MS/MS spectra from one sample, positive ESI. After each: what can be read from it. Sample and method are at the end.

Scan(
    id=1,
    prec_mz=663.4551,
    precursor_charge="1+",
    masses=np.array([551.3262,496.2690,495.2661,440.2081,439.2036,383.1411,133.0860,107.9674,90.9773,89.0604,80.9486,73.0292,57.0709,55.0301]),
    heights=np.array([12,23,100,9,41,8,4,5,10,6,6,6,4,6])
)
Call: [M+H]+ of C42H63O4P, probably Tris(2,4-di-tert-butylphenyl)phosphate, CC(C)(C)c1ccc(OP(=O)(Oc2ccc(C(C)(C)C)cc2C(C)(C)C)Oc2ccc(C(C)(C)C)cc2C(C)(C)C)c(C(C)(C)C)c1. Class: Organic phosphoric acids and derivatives. Estimated probability 0.79. Elutes at 20.6 min.
Structure candidates for C42H63O4P [M+H]+, most likely first: 79% Tris(2,4-di-tert-butylphenyl)phosphate, CC(C)(C)c1ccc(OP(=O)(Oc2ccc(C(C)(C)C)cc2C(C)(C)C)Oc2ccc(C(C)(C)C)cc2C(C)(C)C)c(C(C)(C)C)c1 | 21% other
Assigned peaks: m/z 495.2661 C30H40O4P+ | m/z 439.2036 C26H32O4P+ | m/z 383.1411 C22H24O4P+

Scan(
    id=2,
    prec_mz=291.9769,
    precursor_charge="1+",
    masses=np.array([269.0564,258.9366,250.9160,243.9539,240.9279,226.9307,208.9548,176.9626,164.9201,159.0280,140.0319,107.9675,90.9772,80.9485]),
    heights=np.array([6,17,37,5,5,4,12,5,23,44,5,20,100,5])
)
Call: Reads as inorganic or metal-containing ion. Estimated probability 0.80. Elutes at 20.1 min.

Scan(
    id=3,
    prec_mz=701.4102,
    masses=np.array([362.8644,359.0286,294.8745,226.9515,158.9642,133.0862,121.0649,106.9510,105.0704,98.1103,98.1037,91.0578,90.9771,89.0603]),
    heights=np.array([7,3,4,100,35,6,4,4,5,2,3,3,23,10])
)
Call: Fragments with one fitting formula: 133.0862 C6H13O3+, 105.0704 C8H9+, 89.0603 C4H9O2+. Elutes at 19.6 min.

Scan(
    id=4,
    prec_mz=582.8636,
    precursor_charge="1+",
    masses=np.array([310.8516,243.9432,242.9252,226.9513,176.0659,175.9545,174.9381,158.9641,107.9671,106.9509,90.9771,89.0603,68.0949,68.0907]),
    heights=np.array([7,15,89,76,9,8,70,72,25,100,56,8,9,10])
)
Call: Reads as inorganic or metal-containing ion. Estimated probability 0.80. Elutes at 19.5 min.

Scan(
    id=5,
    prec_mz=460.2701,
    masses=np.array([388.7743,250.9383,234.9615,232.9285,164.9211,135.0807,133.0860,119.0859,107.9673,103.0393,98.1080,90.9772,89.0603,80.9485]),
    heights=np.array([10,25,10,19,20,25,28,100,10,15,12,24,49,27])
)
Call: Fragments with one fitting formula: 135.0807 C9H11O+, 119.0859 C9H11+, 103.0393 C4H7O3+, 89.0603 C4H9O2+. Possible markers: 89.0603 (polyethylene glycol unit). Candidate ion formulas, none certain: C26H38NO6+ (41% of fragment height). Elutes at 20.6 min.

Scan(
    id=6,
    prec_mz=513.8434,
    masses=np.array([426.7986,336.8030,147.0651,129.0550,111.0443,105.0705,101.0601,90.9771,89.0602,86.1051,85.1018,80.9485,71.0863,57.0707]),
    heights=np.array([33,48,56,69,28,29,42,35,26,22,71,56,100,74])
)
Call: Reads as inorganic or metal-containing ion. A better scan would help confirm this. Estimated probability 0.78. Elutes at 20.4 min.

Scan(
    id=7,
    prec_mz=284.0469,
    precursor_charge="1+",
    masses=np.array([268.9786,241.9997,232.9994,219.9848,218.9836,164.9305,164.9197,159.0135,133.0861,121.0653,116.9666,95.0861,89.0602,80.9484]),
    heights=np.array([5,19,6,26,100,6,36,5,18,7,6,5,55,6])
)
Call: Mass differences fit C3H6 to 241.9997. Elutes at 20.2 min.

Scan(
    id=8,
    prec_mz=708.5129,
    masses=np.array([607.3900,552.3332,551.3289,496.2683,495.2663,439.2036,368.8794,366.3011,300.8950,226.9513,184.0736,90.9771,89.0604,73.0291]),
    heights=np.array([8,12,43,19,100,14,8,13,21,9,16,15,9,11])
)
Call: Fragments with one fitting formula: 89.0604 C4H9O2+, 73.0291 C3H5O2+. Elutes at 19.6 min.

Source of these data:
Source: Mus musculus
Instrument: Q Exactive Plus
Study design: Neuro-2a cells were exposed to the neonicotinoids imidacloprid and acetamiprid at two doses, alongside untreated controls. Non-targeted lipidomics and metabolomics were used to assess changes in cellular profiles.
Strain: Neuro-2a
Material: cells
Dose: 0
Treatment: untreated control
Data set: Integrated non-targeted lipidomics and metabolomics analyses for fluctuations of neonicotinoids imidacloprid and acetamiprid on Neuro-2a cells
